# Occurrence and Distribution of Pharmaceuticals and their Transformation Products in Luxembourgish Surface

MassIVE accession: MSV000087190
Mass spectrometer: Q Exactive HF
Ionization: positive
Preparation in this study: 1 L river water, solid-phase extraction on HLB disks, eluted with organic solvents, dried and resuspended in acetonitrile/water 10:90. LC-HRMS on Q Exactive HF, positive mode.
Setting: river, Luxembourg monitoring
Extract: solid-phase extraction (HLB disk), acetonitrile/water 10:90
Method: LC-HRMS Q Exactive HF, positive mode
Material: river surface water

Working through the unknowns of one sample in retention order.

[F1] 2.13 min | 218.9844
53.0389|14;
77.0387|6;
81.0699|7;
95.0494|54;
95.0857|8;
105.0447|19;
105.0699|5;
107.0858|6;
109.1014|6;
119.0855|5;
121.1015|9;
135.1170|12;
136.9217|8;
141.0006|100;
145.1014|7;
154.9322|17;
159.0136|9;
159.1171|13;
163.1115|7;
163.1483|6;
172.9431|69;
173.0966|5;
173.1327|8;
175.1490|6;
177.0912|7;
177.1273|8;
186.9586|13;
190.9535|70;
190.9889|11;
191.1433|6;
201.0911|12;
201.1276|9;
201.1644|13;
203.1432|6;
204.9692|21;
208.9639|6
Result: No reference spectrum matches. No confident formula. Mass differences fit CO to 190.9889, C2H4 to 190.9535, CH4O to 186.9586, C2H6O to 172.9431.

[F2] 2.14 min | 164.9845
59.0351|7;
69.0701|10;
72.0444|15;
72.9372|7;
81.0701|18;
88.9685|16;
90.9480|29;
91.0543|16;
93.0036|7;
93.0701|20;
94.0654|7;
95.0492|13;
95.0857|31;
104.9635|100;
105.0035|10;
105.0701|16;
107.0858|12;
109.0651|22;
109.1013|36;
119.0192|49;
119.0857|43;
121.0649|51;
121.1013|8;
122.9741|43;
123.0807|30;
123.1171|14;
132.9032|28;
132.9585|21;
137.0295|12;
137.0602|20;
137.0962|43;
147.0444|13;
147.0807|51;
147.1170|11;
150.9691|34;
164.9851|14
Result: Likely iron adduct ion: FeC3H9O4+. This scan alone may not settle the call.

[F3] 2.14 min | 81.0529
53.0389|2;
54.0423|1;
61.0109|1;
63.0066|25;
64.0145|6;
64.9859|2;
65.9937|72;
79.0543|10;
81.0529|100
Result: Ion formula probably C5H6N+. The selected precursor is its M+1 isotope peak.
